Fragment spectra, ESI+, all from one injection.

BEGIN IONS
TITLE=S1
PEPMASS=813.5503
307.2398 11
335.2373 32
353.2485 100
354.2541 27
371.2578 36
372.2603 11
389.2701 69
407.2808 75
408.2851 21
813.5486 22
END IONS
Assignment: Ion formula C48H77O10+; adduct and structure open. Elutes at 4.2 min.

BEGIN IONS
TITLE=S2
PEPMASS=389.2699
197.1350 13
245.1529 18 C16H21O2+ (C8H16O2 lost)
271.1707 15
335.2367 46 C24H31O+ (3 H2O lost)
336.2409 16
353.2485 100 C24H33O2+ (2 H2O lost)
354.2513 25
371.2572 52 C24H35O3+ (H2O lost)
372.2597 12
389.2697 57 C24H37O4+ precursor
END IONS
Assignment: Ion formula C24H37O4+; adduct and structure open. This scan alone may not settle the call. Elutes at 4.2 min.

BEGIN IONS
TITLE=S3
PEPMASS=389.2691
245.1526 13 C16H21O2+ (C8H16O2 lost)
271.1708 11
317.2243 10
335.2382 40
336.2400 9
353.2477 100 C24H33O2+ (2 H2O lost)
354.2520 21
371.2584 60 C24H35O3+ (H2O lost)
372.2628 13
389.2685 75 C24H37O4+ precursor
END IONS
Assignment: [M+H-H2O]+ of C24H38O5, probably 7-Ketodeoxycholic acid, CC(CCC(=O)O)C1CCC2C3C(=O)CC4CC(O)CCC4(C)C3CC(O)C12C. Elutes at 4.2 min.
Ranked candidates: 72% 7-Ketodeoxycholic acid, CC(CCC(=O)O)C1CCC2C3C(=O)CC4CC(O)CCC4(C)C3CC(O)C12C as [M+H-H2O]+ | 4% CC(CCC(=O)O)C1CCC2C3=CCC4CC(O)CCC4(C)C3=CC(O)C21C as [M+H]+ | 24% not listed

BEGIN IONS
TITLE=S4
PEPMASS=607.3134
148.0748 37 C9H10NO+
166.0868 100 C9H12NO2+
273.1602 15 C16H21N2O2+
291.1696 65 C16H23N2O3+
292.1712 18
301.1507 12 C12H21N4O5+
357.1474 17 C24H21O3+
480.2136 15 C26H30N3O6+ (C7H13NO lost)
587.2872 13
607.3119 97 C33H43N4O7+ precursor
END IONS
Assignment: C33H43N4O7+; most likely C33H42N4O7 as [M+H]+. No structure assigned. Elutes at 4.1 min.

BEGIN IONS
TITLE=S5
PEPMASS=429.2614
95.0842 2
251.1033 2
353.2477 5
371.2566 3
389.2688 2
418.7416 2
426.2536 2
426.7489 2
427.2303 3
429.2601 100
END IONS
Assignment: Best ion formula, uncertain: C24H38NaO5+. Elutes at 4.2 min.

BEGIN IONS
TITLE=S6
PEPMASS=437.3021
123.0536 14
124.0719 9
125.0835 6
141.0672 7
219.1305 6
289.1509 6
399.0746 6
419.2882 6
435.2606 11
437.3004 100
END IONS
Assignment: Best ion formula, uncertain: C27H42NaO3+. Another ion of the same compound would help confirm this. Elutes at 4.3 min.

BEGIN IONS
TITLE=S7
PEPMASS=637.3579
180.0990 15
206.1193 17
222.1096 37
223.1163 14
345.1813 10
347.1977 100
348.1925 21 C20H28O5+•
468.2507 11
634.3627 10
635.3474 15
END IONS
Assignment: Best ion formula, uncertain: C32H54NaO11+. This scan alone may not settle the call. Elutes at 4.3 min.

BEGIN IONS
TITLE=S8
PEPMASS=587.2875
333.1829 34 C21H23N3O+•
343.1646 100 C19H23N2O4+
344.1731 34 C19H24N2O4+•
346.1908 52 C22H24N3O+
462.2018 37 C26H28N3O5+ (C7H11NO lost)
463.2075 35
464.2170 90 C26H30N3O5+ (C7H9NO lost)
465.2261 69 C28H33O6+ (C5H6N4 lost)
466.2314 31
587.2838 75 C33H39N4O6+ precursor
END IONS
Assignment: C33H39N4O6+; most likely C33H38N4O6 as [M+H]+. No structure assigned. Class: Tetrapyrroles and derivatives. This scan alone may not settle the call. Elutes at 4.2 min.
Ranked candidates for C33H38N4O6 [M+H]+: 38% C=CC1=C(C)C(Cc2[nH]c(C=c3[nH]c(=CC4=NC(=O)C(C)C4=CC)c(C)c3CCC(=O)O)c(CCC(=O)O)c2C)NC1=O | 62% not listed

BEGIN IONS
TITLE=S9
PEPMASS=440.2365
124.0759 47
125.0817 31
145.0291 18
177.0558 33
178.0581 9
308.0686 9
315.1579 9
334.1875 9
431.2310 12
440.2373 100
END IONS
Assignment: Low-mass fragments fit 125.0817 C5H9N4+, 124.0759 C7H10NO+. Elutes at 4.2 min.

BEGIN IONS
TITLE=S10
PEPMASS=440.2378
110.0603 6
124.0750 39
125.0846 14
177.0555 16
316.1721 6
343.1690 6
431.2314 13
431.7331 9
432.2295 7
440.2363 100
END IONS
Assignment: Low-mass fragments fit 110.0603 C6H8NO+. Elutes at 4.2 min.

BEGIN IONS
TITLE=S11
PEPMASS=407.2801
213.1651 8
243.1386 15
307.2437 15
335.2379 15 C24H31O+ (H8O4 lost)
353.2480 100 C24H33O2+ (3 H2O lost)
354.2505 24
371.2582 43 C24H35O3+ (2 H2O lost)
389.2692 63 C24H37O4+ (H2O lost)
390.2735 13
407.2778 18 C24H39O5+ precursor
END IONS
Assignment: Tentatively 3-alpha-7-beta-12-keto, CC(CCC(=O)O)C1CCC2C3C(O)CC4CC(O)CCC4(C)C3CC(=O)C12C (C24H38O5, [M+H]+). Elutes at 4.3 min.
Ranked candidates for C24H38O5 [M+H]+: 57% 3-alpha-7-beta-12-keto, CC(CCC(=O)O)C1CCC2C3C(O)CC4CC(O)CCC4(C)C3CC(=O)C12C | 5% 3alpha,12beta-Dihydroxy-11-oxo-5beta-cholan-24-oic Acid, CC(CCC(=O)O)C1CCC2C3CCC4CC(O)CCC4(C)C3C(=O)C(O)C12C | 4% CC(CCC(=O)O)C1CC(=O)C2C3CCC4CC(O)CCC4(C)C3CC(O)C12C | 34% not listed

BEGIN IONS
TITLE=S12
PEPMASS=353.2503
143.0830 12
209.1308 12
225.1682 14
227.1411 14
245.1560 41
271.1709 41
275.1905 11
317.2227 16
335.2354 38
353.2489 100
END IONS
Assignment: Unassigned. Elutes at 4.3 min.

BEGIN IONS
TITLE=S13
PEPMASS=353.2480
145.1004 12 C11H13+
157.1021 12
199.1473 12 C15H19+ (C9H14O2 lost)
225.1630 16 C17H21+ (C7H12O2 lost)
235.1503 16
245.1551 29
271.1672 35
297.1841 15 C20H25O2+ (C4H8 lost)
335.2369 29 C24H31O+ (H2O lost)
353.2476 100 C24H33O2+ precursor
END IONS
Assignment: Ion formula C24H33O2+; adduct and structure open. Possibly formed in the source. Elutes at 4.2 min.

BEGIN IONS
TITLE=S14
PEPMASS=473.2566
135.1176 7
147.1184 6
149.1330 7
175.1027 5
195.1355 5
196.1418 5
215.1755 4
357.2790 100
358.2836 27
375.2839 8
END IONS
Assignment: Ion formula C24H41O7S+; adduct and structure open. This scan alone may not settle the call. Elutes at 4.4 min.

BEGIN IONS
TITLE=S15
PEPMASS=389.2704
143.0859 10 C11H11+
211.1486 9 C16H19+ (C8H18O4 lost)
245.1563 11
271.1724 15
317.2278 10
335.2384 30
353.2481 100 C24H33O2+ (2 H2O lost)
354.2497 32
371.2591 60 C24H35O3+ (H2O lost)
389.2688 67 C24H37O4+ precursor
END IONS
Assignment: Tentatively 3-alpha-7-beta-12-keto, CC(CCC(=O)O)C1CCC2C3C(O)CC4CC(O)CCC4(C)C3CC(=O)C12C (C24H38O5, [M+H-H2O]+). This scan alone may not settle the call. Elutes at 4.3 min.
Ranked candidates: 61% 3-alpha-7-beta-12-keto, CC(CCC(=O)O)C1CCC2C3C(O)CC4CC(O)CCC4(C)C3CC(=O)C12C as [M+H-H2O]+ | 21% 3alpha-Hydroxy-12-oxo-5beta-chol-7-en-24-oic Acid, CC(CCC(=O)O)C1CCC2C3=CCC4CC(O)CCC4(C)C3CC(=O)C21C as [M+H]+ | 18% not listed

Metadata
Organism or sample type: Homo sapiens
Acquired on: impact
This injection: clinical group: healthy; extract: ethanol-water (9:1); method: C18 reverse phase, ESI positive, Maxis Impact HD; material: feces; time: day 2
Dataset: Malawi Legume Study
